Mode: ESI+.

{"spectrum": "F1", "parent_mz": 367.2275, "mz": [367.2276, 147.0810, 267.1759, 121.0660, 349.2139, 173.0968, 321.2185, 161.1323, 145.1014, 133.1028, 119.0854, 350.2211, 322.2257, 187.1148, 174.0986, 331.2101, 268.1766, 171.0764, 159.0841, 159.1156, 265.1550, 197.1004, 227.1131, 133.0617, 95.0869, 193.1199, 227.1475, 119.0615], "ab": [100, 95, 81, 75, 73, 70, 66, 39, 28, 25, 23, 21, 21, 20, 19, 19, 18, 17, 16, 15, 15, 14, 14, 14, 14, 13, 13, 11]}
Ion formula C24H31O3+; adduct and structure open. A better scan would help confirm this. Retention 4.5 min.

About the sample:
Sample origin: Homo sapiens
Instrument: maXis impact HD
Material: stool (fecal swab)
Extract: 90% ethanol-water
Method: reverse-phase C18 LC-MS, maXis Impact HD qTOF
Project: American Gut Phase 1 - Metabolomics
Keywords: human, stool, fecal, metabolome
